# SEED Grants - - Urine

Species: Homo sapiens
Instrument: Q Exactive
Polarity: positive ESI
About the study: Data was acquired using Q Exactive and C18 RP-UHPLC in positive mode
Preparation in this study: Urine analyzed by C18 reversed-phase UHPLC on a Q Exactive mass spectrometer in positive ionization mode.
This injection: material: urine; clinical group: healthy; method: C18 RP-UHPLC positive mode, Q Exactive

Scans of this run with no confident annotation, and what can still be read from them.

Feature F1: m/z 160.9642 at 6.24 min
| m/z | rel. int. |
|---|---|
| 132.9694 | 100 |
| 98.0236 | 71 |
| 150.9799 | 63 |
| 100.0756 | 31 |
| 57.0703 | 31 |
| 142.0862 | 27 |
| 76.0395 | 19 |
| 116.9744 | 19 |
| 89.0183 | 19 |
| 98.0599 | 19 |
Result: Losses from the precursor: CO to 132.9694, CO2 to 116.9744. Formula: undetermined. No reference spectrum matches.

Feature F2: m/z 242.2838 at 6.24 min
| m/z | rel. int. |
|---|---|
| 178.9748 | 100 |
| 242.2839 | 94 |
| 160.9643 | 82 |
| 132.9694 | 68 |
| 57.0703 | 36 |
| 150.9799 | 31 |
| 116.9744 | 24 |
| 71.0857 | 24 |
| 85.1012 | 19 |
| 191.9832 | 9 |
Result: Ion formula C16H36N+; adduct and structure open. Some main peaks are unassigned, so the spectrum may be mixed.

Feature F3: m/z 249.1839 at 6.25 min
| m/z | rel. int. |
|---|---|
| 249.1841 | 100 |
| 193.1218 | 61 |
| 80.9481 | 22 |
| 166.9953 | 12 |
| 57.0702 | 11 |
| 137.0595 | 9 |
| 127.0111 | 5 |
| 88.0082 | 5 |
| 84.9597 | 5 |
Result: Tentatively 3',5'-Bis(tert-butyl)-4'-hydroxyacetophenone, CC(=O)c1cc(C(C)(C)C)c(O)c(C(C)(C)C)c1 (C16H24O2, [M+H]+). A better scan would help confirm this. Estimated probability 0.52.
Candidates for C16H24O2 [M+H]+, with the chance of each: 3',5'-Bis(tert-butyl)-4'-hydroxyacetophenone, CC(=O)c1cc(C(C)(C)C)c(O)c(C(C)(C)C)c1, p=52% | something else, p=48%
Peak formulas, by exact mass: 57.0702 C4H9+ (C12H16O2 lost) | 137.0595 C8H9O2+ (C8H16 lost) | 193.1218 C12H17O2+ (C4H8 lost) | 249.1841 C16H25O2+ (precursor)

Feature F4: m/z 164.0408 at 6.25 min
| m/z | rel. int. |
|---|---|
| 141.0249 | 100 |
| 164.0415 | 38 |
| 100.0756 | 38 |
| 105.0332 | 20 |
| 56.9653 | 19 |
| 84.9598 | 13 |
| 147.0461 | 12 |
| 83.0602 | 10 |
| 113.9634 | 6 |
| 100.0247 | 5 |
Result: Formula: undetermined. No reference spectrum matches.

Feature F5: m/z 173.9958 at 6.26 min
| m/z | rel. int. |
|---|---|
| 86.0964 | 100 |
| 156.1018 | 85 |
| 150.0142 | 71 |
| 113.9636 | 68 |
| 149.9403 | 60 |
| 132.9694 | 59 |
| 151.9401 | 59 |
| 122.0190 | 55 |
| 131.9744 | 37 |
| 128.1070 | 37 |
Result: Formula: undetermined. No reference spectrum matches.

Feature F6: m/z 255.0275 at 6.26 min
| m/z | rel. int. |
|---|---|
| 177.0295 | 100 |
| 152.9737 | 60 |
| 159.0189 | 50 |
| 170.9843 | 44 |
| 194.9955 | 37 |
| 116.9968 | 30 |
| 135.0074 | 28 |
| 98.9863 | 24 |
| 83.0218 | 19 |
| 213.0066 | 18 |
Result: Ranked ion formulas (unconfirmed): C9H8ClN4O3+ (71% of fragment height). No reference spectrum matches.

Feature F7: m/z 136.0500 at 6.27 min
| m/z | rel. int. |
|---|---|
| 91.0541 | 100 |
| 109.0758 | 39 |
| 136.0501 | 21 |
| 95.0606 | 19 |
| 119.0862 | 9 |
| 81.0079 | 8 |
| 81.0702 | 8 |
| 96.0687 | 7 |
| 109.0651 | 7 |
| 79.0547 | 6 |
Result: Small ions: 91.0541 C7H7+, 81.0702 C6H9+. Formula: undetermined. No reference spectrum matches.

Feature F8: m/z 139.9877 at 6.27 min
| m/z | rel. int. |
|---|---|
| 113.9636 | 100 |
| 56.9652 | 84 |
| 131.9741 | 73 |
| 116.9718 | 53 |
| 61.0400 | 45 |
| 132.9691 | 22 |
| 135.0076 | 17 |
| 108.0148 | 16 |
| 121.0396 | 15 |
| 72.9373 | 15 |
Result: Formula: undetermined. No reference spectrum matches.

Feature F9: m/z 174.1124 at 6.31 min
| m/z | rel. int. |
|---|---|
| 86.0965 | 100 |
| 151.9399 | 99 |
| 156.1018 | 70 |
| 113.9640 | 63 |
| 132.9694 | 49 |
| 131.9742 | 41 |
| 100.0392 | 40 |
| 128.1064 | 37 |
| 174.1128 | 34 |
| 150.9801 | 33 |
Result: C8H16NO3+; most likely C8H15NO3 as [M+H]+. No structure assigned. Some main peaks are unassigned, so the spectrum may be mixed.

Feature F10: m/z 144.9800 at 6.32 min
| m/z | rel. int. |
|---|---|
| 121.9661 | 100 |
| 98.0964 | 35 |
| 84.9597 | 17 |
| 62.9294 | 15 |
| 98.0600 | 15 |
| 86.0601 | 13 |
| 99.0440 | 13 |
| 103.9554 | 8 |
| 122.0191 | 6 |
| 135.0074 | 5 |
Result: Likely inorganic or metal-containing ion. A better scan would help confirm this. Estimated probability 0.78.

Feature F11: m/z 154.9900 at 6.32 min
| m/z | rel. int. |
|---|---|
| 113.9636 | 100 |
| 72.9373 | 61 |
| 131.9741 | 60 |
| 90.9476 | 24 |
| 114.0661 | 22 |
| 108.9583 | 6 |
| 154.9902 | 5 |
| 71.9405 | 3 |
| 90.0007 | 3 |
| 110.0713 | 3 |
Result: Likely inorganic or metal-containing ion. Estimated probability 0.80.

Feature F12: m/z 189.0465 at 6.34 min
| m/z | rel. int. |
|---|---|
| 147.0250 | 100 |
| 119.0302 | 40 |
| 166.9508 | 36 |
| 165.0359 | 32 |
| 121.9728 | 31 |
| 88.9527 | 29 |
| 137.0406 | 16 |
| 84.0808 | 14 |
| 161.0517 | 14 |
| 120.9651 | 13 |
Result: Losses from the precursor: CO to 161.0517. Formula: undetermined. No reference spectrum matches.

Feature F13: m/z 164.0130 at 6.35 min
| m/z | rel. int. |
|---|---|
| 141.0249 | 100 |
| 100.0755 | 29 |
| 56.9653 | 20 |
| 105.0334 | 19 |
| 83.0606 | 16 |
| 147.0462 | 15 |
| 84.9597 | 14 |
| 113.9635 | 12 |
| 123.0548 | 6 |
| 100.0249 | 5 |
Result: Formula: undetermined. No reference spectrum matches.

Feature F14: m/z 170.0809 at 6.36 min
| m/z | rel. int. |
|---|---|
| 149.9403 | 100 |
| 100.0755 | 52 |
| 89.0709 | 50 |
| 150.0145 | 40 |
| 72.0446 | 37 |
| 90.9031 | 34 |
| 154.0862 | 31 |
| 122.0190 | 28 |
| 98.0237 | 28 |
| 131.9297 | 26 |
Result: Ion formula C8H12NO3+; adduct and structure open. A better scan would help confirm this. Some main peaks are unassigned, so the spectrum may be mixed.

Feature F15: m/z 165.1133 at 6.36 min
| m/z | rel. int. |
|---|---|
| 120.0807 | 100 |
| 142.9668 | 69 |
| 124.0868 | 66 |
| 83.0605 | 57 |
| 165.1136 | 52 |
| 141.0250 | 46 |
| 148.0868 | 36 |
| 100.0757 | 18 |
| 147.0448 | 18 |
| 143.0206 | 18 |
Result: Ion formula C8H13N4+; adduct and structure open.

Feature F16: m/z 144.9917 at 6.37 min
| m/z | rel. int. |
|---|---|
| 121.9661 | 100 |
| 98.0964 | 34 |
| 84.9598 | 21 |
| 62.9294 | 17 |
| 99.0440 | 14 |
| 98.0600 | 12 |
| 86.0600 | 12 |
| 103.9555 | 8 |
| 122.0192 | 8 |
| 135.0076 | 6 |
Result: Formula: undetermined. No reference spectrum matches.

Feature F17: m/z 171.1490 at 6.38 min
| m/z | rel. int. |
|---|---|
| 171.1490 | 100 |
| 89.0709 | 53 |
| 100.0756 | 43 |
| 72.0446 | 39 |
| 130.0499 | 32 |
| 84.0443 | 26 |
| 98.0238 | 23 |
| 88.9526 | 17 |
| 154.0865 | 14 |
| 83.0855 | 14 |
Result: [M+H]+ of C9H18N2O; a weak lead is 3-Cyclohexyl-1,1-dimethylurea, CN(C)C(=O)NC1CCCCC1 or something close to it. Estimated probability 0.55.
Candidates for C9H18N2O [M+H]+, with the chance of each: 3-Cyclohexyl-1,1-dimethylurea, CN(C)C(=O)NC1CCCCC1, p=43% | something else, p=57%
Peak formulas, by exact mass: 72.0446 C3H6NO+ (C6H13N lost) | 83.0855 C6H11+ (C3H8N2O lost) | 84.0443 C4H6NO+ (C5H13N lost) | 89.0709 C3H9N2O+ (C6H10 lost) | 100.0756 C5H10NO+ (C4H9N lost) | 171.1490 C9H19N2O+ (precursor)

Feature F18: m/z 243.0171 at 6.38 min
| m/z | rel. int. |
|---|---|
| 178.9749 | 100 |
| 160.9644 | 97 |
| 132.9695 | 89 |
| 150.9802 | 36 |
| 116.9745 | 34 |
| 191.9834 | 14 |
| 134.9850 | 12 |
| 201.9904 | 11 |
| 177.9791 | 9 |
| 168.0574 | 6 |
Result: Likely inorganic or metal-containing ion. Estimated probability 0.80.

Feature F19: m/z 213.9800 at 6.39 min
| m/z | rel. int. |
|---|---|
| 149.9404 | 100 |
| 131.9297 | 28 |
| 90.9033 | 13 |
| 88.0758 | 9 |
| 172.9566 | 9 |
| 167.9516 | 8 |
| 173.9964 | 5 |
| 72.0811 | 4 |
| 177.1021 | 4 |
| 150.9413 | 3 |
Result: Likely inorganic or metal-containing ion. Estimated probability 0.80.

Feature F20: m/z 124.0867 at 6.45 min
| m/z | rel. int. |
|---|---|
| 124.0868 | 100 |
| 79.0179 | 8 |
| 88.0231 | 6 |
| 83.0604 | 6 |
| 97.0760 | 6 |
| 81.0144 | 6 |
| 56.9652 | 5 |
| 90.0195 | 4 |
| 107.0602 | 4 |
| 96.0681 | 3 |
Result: Ion formula C6H10N3+; adduct and structure open.

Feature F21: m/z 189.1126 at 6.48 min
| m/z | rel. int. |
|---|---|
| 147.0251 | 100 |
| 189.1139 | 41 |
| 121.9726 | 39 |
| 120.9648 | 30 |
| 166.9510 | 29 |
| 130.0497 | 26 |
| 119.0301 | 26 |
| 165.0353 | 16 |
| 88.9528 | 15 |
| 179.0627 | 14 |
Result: Best ion formula, uncertain: C9H17O4+. Possibly formed in the source. Some main peaks are unassigned, so the spectrum may be mixed.

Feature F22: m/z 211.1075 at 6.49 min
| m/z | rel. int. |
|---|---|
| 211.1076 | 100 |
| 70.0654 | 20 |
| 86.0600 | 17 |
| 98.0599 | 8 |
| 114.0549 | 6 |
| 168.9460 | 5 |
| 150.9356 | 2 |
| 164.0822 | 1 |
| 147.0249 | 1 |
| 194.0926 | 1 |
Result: [M+H]+ of C10H14N2O3; a weak lead is Cyclic-Pro-hyp, O=C1C2CC(O)CN2C(=O)C2CCCN12 or something close to it. Likely class: Carboxylic acids and derivatives. Estimated probability 0.61.
Candidates for C10H14N2O3 [M+H]+, with the chance of each: Cyclic-Pro-hyp, O=C1C2CC(O)CN2C(=O)C2CCCN12, p=61% | something else, p=39%
Peak formulas, by exact mass: 70.0654 C4H8N+ (C6H7NO3 lost) | 86.0600 C4H8NO+ (C6H7NO2 lost) | 98.0599 C5H8NO+ (C5H7NO2 lost) | 114.0549 C5H8NO2+ (C5H7NO lost) | 211.1076 C10H15N2O3+ (precursor)

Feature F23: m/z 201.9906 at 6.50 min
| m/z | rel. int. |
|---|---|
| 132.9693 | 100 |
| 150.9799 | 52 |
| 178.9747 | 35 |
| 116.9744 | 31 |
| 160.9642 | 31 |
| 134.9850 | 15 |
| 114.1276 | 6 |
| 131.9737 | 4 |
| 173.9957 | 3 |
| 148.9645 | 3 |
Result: Likely inorganic or metal-containing ion. Estimated probability 0.80.

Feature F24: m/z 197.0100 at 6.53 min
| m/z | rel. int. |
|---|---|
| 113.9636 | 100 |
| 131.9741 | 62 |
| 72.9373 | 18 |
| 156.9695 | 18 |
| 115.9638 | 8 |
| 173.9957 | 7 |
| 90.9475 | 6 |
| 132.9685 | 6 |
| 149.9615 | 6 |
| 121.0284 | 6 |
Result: Likely inorganic or metal-containing ion. Estimated probability 0.80.

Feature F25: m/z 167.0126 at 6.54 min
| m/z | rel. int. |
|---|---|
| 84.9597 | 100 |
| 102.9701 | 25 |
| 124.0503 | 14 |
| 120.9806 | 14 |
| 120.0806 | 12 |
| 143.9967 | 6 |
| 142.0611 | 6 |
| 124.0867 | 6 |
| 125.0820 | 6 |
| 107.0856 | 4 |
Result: Likely inorganic or metal-containing ion. A better scan would help confirm this. Estimated probability 0.78.

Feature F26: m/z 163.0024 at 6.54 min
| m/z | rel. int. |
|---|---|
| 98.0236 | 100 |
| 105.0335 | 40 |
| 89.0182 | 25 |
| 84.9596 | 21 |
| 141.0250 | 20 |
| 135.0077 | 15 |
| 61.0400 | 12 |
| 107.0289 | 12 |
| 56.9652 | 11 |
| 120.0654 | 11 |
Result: Losses from the precursor: CO to 135.0077. Small ions: 98.0236 C4H4NO2+. Formula: undetermined. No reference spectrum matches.

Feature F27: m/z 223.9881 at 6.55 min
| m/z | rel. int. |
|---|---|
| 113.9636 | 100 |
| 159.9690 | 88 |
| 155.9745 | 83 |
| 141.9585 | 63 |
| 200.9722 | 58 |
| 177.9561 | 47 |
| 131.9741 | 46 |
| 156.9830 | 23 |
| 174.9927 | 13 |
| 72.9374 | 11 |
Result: Likely inorganic or metal-containing ion. Estimated probability 0.80.

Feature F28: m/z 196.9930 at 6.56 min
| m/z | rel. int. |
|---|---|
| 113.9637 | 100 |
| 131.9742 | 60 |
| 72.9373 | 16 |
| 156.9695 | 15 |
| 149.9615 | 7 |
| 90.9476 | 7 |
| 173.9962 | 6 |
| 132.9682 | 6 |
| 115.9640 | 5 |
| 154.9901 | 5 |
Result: Likely inorganic or metal-containing ion. Estimated probability 0.80.

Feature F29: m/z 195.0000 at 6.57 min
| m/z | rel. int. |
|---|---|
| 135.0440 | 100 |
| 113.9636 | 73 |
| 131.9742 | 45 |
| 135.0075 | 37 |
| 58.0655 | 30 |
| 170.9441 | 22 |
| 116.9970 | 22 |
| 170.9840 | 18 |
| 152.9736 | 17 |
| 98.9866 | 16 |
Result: Formula: undetermined. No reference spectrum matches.

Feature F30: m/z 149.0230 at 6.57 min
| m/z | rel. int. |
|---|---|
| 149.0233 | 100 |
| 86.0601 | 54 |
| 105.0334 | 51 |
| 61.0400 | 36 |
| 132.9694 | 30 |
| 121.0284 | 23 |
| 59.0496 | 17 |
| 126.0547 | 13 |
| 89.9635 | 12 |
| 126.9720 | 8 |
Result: Ion formula C8H5O3+; adduct and structure open. A better scan would help confirm this.

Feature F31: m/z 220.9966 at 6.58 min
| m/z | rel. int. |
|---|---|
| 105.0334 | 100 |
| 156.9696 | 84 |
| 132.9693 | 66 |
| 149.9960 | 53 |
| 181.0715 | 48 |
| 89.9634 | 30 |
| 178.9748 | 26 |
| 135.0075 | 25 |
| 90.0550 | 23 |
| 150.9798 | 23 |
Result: Formula: undetermined. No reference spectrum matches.

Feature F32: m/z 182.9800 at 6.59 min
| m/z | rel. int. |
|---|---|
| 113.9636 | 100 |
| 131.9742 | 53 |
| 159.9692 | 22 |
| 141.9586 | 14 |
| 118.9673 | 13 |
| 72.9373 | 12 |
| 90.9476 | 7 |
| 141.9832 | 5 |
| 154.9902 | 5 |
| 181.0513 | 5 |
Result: Likely inorganic or metal-containing ion. Estimated probability 0.80.

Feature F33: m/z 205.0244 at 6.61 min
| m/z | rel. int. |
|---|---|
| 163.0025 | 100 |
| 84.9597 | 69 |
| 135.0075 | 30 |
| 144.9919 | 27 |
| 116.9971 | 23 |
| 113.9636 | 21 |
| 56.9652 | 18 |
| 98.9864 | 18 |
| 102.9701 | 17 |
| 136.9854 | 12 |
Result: Likely inorganic or metal-containing ion. Estimated probability 0.80.

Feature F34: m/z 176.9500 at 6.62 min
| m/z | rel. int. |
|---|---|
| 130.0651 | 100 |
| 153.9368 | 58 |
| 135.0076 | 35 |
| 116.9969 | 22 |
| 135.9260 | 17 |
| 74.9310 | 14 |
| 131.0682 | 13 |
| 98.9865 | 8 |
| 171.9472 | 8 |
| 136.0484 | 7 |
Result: Formula: undetermined. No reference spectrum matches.
